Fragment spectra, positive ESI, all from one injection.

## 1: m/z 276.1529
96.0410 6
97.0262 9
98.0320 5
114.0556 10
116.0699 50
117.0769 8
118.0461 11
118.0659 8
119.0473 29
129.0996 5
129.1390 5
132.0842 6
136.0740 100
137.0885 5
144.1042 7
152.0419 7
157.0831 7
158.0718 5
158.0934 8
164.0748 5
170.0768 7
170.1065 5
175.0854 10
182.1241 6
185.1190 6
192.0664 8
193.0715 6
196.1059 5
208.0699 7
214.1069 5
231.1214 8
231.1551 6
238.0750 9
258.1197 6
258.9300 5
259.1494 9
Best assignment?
Low-mass fragments fit 116.0699 C5H10NO2+. No formula scored well. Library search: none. tR 46 s.

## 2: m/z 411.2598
105.0343 5 C7H5O+
116.0651 15
120.0833 4
136.0285 4
136.0615 6
136.0769 5
137.0627 5
159.0772 4 C6H11N2O3+
162.0385 9 C5H8NO5+
171.0035 4 C5H3N2O5+
171.1480 13 C9H19N2O+
181.0998 7 C14H13+
185.0965 6 C13H13O+
187.1076 6 C8H15N2O3+
198.0779 4
199.1084 4 C9H15N2O3+
209.1214 4 C6H17N4O4+
213.0770 4 C11H9N4O+
213.1230 100 C10H17N2O3+
214.1267 12
217.0926 4
229.1350 4
235.1526 3
236.1289 4 C13H18NO3+
240.0554 4
265.0479 4
267.1014 5
288.9248 4
301.1308 4
311.1937 4
327.0764 5
339.1688 3
357.2116 4 C16H29N4O5+
377.1399 3
407.1386 3
Which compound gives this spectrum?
[M+H]+ of C20H34N4O5; probably CC(C)C(N)C(=O)NC(C(=O)N1CCCC1C(=O)N1CCCC1C(=O)O)C(C)C or a near isomer. A better scan would help confirm this. (p = 0.73). tR 135 s.
Possible structures for C20H34N4O5 [M+H]+ (probability): 0.73 CC(C)C(N)C(=O)NC(C(=O)N1CCCC1C(=O)N1CCCC1C(=O)O)C(C)C; 0.27 not listed

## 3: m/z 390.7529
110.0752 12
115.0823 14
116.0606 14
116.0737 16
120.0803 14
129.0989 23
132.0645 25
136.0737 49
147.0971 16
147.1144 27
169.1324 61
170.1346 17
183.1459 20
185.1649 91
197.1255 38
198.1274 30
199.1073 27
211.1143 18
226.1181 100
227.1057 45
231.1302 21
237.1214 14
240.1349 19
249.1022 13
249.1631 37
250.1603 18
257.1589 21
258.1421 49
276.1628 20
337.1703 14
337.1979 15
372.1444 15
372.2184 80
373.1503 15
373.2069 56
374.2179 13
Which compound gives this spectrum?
Low-mass fragments fit 132.0645 C5H10NO3+, 120.0803 C8H10N+. No formula scored well. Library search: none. tR 155 s.

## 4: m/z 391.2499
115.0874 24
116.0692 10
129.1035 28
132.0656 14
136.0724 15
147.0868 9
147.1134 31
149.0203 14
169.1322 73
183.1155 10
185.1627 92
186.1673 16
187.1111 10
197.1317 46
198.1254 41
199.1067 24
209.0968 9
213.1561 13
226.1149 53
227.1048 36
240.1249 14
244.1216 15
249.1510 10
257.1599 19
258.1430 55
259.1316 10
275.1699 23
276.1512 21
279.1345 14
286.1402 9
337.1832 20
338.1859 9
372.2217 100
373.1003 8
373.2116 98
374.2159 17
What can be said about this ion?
Low-mass fragments fit 116.0692 C5H10NO2+, 115.0874 C5H11N2O+. No formula scored well. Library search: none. tR 157 s.

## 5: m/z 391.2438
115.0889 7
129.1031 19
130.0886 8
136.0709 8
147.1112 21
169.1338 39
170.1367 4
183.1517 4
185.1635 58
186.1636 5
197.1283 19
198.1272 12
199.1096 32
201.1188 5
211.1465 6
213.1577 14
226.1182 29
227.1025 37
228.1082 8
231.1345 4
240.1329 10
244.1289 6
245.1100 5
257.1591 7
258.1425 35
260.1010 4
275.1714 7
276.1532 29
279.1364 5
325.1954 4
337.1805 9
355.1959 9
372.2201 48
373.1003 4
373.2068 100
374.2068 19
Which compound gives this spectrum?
Low-mass fragments fit 147.1112 C6H15N2O2+, 129.1031 C6H13N2O+. No formula scored well. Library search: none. tR 161 s.

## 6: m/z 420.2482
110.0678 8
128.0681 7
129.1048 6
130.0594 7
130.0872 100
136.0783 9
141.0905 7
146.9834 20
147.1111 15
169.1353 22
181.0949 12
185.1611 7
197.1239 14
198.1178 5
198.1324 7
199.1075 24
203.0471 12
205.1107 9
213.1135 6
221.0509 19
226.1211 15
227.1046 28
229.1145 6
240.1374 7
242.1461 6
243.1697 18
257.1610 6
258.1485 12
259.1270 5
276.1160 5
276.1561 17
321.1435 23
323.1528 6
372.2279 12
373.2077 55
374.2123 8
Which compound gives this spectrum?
Low-mass fragments fit 147.1111 C6H15N2O2+, 130.0872 C6H12NO2+. No formula scored well. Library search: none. tR 168 s.

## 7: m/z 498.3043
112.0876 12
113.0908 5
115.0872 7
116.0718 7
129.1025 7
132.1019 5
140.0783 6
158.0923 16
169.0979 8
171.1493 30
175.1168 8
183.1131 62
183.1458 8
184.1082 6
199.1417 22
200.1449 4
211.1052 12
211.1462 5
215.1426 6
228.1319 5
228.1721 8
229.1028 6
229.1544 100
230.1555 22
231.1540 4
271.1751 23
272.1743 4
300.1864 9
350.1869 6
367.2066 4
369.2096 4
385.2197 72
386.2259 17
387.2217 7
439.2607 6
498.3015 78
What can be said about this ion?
Ion formula probably C26H44NO8+. Another ion of the same compound would help confirm this. tR 181 s.

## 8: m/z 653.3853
169.1331 24 C9H17N2O+
170.1375 2
185.1652 11 C10H21N2O+
186.1672 1
197.1276 16 C10H17N2O2+
198.1298 2
211.1434 3
213.1597 21 C11H21N2O2+
214.1637 3
227.1005 1
244.1276 5 C10H18N3O4+
245.1129 100
246.1156 11
247.1169 1
296.1978 2
310.2114 21 C16H28N3O3+
311.2158 4
344.1820 2
381.2846 4
382.2890 1
409.2811 6
441.2335 10 C20H33N4O7+
442.2414 2
Best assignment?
[M+H]+ of C31H52N6O9; a weak lead is CC(C)CC(NC(=O)C(N)C(C)C)C(=O)N1CCCC1C(=O)NC(C(=O)N1CCCC1C(=O)NC(CCC(=O)O)C(=O)O)C(C)C or something close to it. (p = 0.57). tR 183 s.
Possible structures for C31H52N6O9 [M+H]+ (probability): 0.57 CC(C)CC(NC(=O)C(N)C(C)C)C(=O)N1CCCC1C(=O)NC(C(=O)N1CCCC1C(=O)NC(CCC(=O)O)C(=O)O)C(C)C; 0.43 not listed

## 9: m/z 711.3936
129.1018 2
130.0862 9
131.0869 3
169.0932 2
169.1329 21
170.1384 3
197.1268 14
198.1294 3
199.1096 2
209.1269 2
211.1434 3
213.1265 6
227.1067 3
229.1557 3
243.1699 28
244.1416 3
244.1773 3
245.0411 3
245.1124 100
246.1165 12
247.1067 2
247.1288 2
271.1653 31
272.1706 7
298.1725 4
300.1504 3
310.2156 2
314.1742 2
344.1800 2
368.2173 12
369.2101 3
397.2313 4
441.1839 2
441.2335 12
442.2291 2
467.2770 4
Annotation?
No formula scored well. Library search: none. tR 189 s.

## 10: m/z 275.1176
99.0078 1
118.0797 1
120.0867 1
130.0657 2
144.0802 3 C10H10N+
154.0716 2
155.0699 1
156.0750 1
161.0969 2
167.0738 1
168.0738 2
169.0726 2
190.0792 1
203.0775 2
204.0825 3
205.0770 2
206.0855 1
207.1183 1
207.1526 1
218.0956 2
219.0955 3
220.1100 5 C16H14N+
220.1377 2
230.0955 15 C17H12N+
231.0944 5
232.1036 3
233.0835 3
245.0542 1
245.1090 19
246.1154 2
247.0514 2
247.1232 64 C17H15N2+
248.1250 13
249.1303 2
257.1039 3 C18H13N2+
275.1173 100 C18H15N2O+ (precursor)
Identity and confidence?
Ion formula probably C18H15N2O+. (p = 0.63). tR 205 s.

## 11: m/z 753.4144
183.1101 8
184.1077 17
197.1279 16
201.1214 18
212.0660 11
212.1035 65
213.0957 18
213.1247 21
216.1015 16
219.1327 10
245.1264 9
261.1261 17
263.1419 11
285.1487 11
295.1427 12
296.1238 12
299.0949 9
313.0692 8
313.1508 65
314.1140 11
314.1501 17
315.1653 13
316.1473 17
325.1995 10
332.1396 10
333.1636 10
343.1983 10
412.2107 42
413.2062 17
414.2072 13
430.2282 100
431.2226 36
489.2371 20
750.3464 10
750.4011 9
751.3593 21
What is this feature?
No formula scored well. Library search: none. tR 206 s.

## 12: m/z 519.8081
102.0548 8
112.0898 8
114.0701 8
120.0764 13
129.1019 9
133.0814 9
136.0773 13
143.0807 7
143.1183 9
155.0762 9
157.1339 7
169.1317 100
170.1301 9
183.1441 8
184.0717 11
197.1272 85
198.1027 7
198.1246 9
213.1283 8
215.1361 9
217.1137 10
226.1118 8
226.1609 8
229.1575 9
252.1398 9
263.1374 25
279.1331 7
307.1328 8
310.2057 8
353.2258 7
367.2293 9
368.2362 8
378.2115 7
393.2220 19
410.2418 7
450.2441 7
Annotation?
Low-mass fragments fit 157.1339 C8H17N2O+, 102.0548 C4H8NO2+. No formula scored well. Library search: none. tR 211 s.

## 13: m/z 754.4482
126.0572 2
169.1320 9 C9H17N2O+
170.1360 2
195.1119 2
197.1280 28 C10H17N2O2+
198.1286 2
199.1448 1
213.1252 2
245.1128 3
263.1382 28 C14H19N2O3+
264.1409 3
268.1927 2
279.1336 1
294.1799 3
296.1964 37 C15H26N3O3+
297.1988 9
298.2025 1
360.0340 1
360.0938 3
360.1898 100
361.1264 1
361.1941 17
362.1903 4
365.2563 1
367.2653 6
368.2776 1
393.2425 3
395.2635 12
396.2620 3
459.2542 3
460.2620 2
464.3171 2
492.3180 5
493.3245 2
622.0429 1
754.4438 6 C39H60N7O8+ (precursor)
What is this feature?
Likely formula C39H59N7O8 ([M+H]+, ion C39H60N7O8+). (p = 0.88). tR 224 s.
Possible structures for C39H59N7O8 [M+H]+ (probability): 0.12 CC(C)C(N)C(=O)N1CCCC1C(=O)NC(C(=O)NC(C(=O)N1CCCC1C(=O)N1CCCC1C(=O)NC(Cc1ccccc1)C(=O)O)C(C)C)C(C)C (in silico); 0.88 not listed

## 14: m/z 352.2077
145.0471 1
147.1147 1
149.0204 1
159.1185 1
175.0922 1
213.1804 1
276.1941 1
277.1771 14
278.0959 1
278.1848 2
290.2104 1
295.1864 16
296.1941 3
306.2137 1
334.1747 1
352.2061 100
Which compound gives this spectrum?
Losses from the precursor: C2H5NO2 to 277.1771. Formula candidates: C17H29F3NO3+, score 0.10. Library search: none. tR 266 s.

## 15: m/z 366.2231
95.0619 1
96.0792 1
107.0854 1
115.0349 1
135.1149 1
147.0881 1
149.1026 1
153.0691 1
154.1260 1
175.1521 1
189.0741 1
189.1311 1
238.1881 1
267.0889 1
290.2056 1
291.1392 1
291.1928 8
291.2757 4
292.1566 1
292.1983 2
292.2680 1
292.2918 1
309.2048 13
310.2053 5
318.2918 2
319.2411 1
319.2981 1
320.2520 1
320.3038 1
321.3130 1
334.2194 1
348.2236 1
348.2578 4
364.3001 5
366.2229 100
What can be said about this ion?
Ion formula probably C18H33NNaO5+. Another ion of the same compound would help confirm this. tR 287 s.

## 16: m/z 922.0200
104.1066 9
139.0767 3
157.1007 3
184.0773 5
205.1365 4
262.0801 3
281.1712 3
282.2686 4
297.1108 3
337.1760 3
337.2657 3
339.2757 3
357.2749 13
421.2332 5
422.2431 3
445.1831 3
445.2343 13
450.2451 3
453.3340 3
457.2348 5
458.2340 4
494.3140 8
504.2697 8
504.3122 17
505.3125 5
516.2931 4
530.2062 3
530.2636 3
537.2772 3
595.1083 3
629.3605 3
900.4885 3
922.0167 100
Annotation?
Low-mass fragments fit 157.1007 C12H13+, 104.1066 C5H14NO+. No formula scored well. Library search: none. tR 338 s.

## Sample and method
Source given for the study: animalia
Acquired on: maXis
Preparation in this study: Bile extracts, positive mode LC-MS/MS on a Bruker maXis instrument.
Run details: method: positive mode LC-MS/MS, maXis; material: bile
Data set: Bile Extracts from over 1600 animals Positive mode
Tags: Bile Acids, Animals, Bile Salts
Accession: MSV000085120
